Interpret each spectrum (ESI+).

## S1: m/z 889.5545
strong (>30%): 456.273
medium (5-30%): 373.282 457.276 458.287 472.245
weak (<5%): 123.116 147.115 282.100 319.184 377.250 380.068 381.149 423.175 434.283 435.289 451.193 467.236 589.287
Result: C50H78N2NaO10+; most likely C25H39NO5 as [2M+Na]+. No structure assigned. This ion alone may not settle the call. Confidence 0.75. It comes off at 465 s.
Peak formulas, by exact mass: 377.250 = C19H37O7+; 435.289 = C29H39O3+

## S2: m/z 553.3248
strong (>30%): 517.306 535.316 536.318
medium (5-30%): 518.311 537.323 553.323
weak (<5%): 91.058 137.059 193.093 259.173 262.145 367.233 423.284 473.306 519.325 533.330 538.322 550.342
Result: Neutral losses: H2O to 535.316, 2 H2O to 517.306. Formula candidates: C32H45N2O6+, score 0.64. If C32H45N2O6+: fragments: 535.316 C32H43N2O5+, 517.306 C32H41N2O4+. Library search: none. It comes off at 484 s.

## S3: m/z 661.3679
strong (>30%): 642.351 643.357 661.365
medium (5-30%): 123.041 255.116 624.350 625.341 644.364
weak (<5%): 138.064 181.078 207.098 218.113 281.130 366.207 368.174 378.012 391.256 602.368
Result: Best ion formula, uncertain: C38H54NaO8+. Confidence 0.55. It comes off at 492 s.
Peak formulas, by exact mass: 123.041 = C5H8NaO2+; 255.116 = C20H15+; 643.357 = C38H52NaO7+ (loss of H2O); 661.365 = C38H54NaO8+ (precursor)

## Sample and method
MS platform: maXis
Study design: Fecal sample LC-MS/MS data from patients with varying inflammatory bowel disease severity.
Run type: blank
Data set: IBD Severity
Keywords: IBD
Accession: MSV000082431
